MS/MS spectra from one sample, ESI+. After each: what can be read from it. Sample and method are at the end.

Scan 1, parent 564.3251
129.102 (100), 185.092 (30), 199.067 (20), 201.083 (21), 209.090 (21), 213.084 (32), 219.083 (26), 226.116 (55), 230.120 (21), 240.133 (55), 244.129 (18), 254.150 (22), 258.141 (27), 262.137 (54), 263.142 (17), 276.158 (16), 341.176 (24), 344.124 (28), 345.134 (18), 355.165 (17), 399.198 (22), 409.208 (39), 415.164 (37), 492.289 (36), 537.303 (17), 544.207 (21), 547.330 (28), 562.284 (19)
No formula scored well. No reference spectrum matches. Elutes at 3.8 min.

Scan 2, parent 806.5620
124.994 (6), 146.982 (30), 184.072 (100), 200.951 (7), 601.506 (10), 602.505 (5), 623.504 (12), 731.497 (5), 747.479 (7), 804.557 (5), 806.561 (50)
C46H81NO8P+; most likely C46H80NO8P as [M+H]+. No structure assigned. Elutes at 11.0 min.
Peak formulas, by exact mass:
- 731.497: C43H72O7P+ (C3H9NO lost)

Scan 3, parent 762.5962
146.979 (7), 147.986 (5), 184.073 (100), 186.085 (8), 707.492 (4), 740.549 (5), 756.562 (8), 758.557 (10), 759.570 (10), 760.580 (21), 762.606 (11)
Likely the lipid PC 34:0 (C42H84NO8P, [M+H]+). Elutes at 11.4 min.

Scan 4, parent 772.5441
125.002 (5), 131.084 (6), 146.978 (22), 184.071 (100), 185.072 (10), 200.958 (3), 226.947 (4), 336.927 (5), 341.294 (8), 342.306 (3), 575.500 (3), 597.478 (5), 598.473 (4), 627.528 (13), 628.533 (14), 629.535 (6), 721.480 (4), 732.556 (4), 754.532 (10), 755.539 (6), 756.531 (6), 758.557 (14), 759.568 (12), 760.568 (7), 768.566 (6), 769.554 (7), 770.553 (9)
Tentative composition C42H79NO9P+. Elutes at 17.0 min.

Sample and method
Source: Homo sapiens
Mass spectrometer: maXis
Sample metadata: clinical group: cystic fibrosis; extract: ethyl acetate:methanol:water 2:2:1; material: lung tissue
Study: Cystic Fibrosis Human lung tissue
